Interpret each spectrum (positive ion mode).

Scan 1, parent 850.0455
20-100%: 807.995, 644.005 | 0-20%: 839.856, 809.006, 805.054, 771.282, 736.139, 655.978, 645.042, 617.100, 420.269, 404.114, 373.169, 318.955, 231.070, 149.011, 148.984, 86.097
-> Precursor loses C3H6 to 807.995. Low-mass fragments fit 86.097 C5H12N+. No formula scored well. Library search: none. RT 3.2 min.

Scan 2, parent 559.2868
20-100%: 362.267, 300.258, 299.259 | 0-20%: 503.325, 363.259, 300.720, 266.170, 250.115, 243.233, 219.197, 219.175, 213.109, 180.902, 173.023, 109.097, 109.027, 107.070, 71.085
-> Low-mass fragments fit 107.070 C4H11O3+, 71.085 C5H11+. No formula scored well. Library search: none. RT 5.9 min.

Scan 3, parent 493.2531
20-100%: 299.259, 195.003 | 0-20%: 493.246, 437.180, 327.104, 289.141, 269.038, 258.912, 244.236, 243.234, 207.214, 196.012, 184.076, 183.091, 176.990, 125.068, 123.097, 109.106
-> Likely the lipid LPG 15:0 (C21H43O9P, [M+Na]+). (p = 0.72). RT 6.2 min.
Annotated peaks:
  195.003 C3H9NaO6P+
  289.141 C10H26O7P+
  299.259 C18H35O3+

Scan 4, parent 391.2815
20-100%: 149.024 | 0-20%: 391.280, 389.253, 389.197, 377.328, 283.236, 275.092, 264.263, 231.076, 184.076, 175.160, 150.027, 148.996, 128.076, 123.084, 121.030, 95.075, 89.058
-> Ion C24H39O4+, likely [M+H]+ of C24H38O4; structure open. A better scan would help confirm this. (p = 0.82). RT 7.9 min.
Ranked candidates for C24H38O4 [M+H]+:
  2-hexadecoxycarbonylbenzoic acid, CCCCCCCCCCCCCCCCOC(=O)c1ccccc1C(=O)O 4%
  Dioctyl Phthalate, CCCCCCCCOC(=O)c1ccccc1C(=O)OCCCCCCCC 4%
  2-O-octan-3-yl 1-O-octyl benzene-1,2-dicarboxylate, CCCCCCCCOC(=O)c1ccccc1C(=O)OC(CC)CCCCC 3%
  something else 89%
Annotated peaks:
  149.024 C8H5O3+
  391.280 precursor

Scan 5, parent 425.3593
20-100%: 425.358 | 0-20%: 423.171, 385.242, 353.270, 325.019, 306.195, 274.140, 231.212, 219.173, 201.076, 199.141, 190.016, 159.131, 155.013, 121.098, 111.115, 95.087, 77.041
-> Low-mass fragments fit 95.087 C7H11+. No formula scored well. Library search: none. RT 10.1 min.

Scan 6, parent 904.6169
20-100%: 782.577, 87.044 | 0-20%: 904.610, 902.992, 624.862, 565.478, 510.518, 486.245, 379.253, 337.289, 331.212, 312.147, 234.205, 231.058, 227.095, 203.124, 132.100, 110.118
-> Low-mass fragments fit 87.044 C4H7O2+. No formula scored well. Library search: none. RT 8.1 min.

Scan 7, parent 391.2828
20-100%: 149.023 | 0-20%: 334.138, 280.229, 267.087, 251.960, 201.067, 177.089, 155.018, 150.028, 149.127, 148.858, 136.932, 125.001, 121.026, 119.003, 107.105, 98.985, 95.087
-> [M+H]+ of C24H38O4; a weak lead is Dioctyl Phthalate, CCCCCCCCOC(=O)c1ccccc1C(=O)OCCCCCCCC or something close to it. (p = 0.69). RT 7.4 min.
Annotated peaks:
  95.087 C7H11+
  149.023 C8H5O3+

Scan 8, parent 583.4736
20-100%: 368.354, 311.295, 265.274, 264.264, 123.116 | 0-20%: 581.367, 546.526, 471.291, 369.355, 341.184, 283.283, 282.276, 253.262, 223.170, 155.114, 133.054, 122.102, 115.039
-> Low-mass fragments fit 115.039 C5H7O3+. No formula scored well. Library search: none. RT 9.2 min.

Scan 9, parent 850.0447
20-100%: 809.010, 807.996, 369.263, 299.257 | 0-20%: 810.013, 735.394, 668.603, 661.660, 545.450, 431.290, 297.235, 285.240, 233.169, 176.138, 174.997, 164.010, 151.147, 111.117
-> Precursor loses C3H6 to 807.996. Low-mass fragments fit 111.117 C8H15+. No formula scored well. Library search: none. RT 10.6 min.

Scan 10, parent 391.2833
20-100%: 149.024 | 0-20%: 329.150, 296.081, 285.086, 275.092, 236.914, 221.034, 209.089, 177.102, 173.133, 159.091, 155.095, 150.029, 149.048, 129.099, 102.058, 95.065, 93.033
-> Ion formula probably C24H39O4+. Much of the strong signal is not assigned to this ion. RT 3.0 min.

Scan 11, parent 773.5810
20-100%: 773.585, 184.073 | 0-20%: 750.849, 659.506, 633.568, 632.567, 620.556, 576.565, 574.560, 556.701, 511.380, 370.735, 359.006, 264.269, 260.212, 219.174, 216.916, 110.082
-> Ion formula probably C42H82N2O8P+. (p = 0.75). RT 13.3 min.
Annotated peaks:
  184.073 C5H15NO4P+
  219.174 C15H23O+
  264.269 C18H34N+
  659.506 C37H72O7P+
  773.585 precursor

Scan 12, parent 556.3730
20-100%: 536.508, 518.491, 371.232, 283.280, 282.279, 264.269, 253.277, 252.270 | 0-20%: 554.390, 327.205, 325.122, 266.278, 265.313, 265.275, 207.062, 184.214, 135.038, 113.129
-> A weak lead: CerP 28:1;O2, C28H56NO6P, [M+Na]+. RT 11.9 min.

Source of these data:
Organism listed for the study: Homo sapiens
Acquired on: maXis
Preparation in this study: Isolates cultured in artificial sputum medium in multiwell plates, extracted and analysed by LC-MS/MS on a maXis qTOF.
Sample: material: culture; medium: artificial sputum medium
Data set: CF Strains ASM Media
